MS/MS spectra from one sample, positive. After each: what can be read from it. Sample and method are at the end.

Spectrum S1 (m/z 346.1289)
1. {300.087, 1000} <C16H14NO5+ (loss of C2H6O)>
2. {272.087, 248}
3. {318.091, 189}
4. {282.076, 161} <C16H12NO4+ (loss of C2H8O2)>
5. {298.071, 158} <C16H12NO5+ (loss of C2H8O)>
6. {301.089, 141}
7. {170.094, 110}
8. {196.077, 108} <C13H10NO+>
9. {326.107, 106}
10. {316.085, 105}
11. {319.097, 100}
12. {254.083, 85}
13. {168.081, 76} <C12H10N+>
14. {198.094, 73}
Identity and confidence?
C18H20NO6+; most likely C18H19NO6 as [M+H]+. No structure assigned. Estimated probability 0.82. Eluted at 171 s.

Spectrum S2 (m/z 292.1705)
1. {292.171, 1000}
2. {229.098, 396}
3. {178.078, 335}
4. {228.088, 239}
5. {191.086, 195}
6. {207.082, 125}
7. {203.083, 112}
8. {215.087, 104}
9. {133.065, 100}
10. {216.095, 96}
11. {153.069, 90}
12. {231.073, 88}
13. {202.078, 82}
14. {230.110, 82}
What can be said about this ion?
Tentative composition C20H22NO+. A better scan would help confirm this. Eluted at 172 s.

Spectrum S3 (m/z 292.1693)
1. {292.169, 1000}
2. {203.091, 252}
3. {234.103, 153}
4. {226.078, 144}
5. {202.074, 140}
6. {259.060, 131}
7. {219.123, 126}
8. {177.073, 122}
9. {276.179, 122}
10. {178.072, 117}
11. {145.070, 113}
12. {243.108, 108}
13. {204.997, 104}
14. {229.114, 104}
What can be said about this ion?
Tentative composition C20H22NO+. Much of the strong signal is not assigned to this ion. Eluted at 173 s.

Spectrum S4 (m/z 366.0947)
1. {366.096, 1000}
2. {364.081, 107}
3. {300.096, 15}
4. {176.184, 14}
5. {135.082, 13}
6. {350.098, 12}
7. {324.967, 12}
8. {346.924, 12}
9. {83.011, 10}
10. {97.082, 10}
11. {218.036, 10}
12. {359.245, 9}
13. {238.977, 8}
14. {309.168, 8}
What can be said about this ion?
Ion formula C18H17NNaO6+; adduct and structure open. Another ion of the same compound would help confirm this. Eluted at 173 s.

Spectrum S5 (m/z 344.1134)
1. {298.070, 1000} <C16H12NO5+ (loss of C2H6O)>
2. {316.082, 896} <C16H14NO6+ (loss of C2H4)>
3. {317.081, 228}
4. {299.070, 193}
5. {342.101, 135}
6. {302.102, 97} <C16H16NO5+ (loss of C2H2O)>
7. {200.074, 82}
8. {171.071, 76}
9. {318.088, 76}
10. {199.070, 70}
11. {270.075, 70} <C15H12NO4+ (loss of C3H6O2)>
12. {172.069, 63}
13. {154.066, 60} <C11H8N+>
14. {255.051, 60}
Identity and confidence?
Tentative composition C18H18NO6+. A better scan would help confirm this. Estimated probability 0.73. Eluted at 175 s.
Possible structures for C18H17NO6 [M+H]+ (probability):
- CCOC(=O)C1=C(N)Oc2c(oc(CO)cc2=O)C1c1ccccc1 0.20
- ethyl 4,4-dimethyl-7-nitro-9-oxo-3H-xanthene-2-carboxylate, CCOC(=O)C1=Cc2c(oc3ccc([N+](=O)[O-])cc3c2=O)C(C)(C)C1 0.13
- none of these 0.67

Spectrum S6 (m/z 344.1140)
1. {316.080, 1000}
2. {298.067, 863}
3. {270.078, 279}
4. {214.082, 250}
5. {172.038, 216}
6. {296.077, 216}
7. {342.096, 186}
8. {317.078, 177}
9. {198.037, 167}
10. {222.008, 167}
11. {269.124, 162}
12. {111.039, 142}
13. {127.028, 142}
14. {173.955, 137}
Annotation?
Tentative composition C18H18NO6+. A better scan would help confirm this. Much of the strong signal is not assigned to this ion. Eluted at 176 s.

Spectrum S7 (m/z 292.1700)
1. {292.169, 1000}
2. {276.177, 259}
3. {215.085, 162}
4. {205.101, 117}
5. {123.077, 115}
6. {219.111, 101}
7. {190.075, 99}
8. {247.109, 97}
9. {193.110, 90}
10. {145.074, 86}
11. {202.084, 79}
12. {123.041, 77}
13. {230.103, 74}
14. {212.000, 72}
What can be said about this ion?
C20H22NO+; most likely C20H21NO as [M+H]+. No structure assigned. Eluted at 178 s.

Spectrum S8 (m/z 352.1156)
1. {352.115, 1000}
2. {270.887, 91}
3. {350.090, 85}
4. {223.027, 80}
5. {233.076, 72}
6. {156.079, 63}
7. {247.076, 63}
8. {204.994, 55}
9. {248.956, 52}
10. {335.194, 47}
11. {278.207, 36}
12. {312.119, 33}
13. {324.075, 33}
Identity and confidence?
Tentative composition C18H19NNaO5+. Another ion of the same compound would help confirm this. Eluted at 179 s.
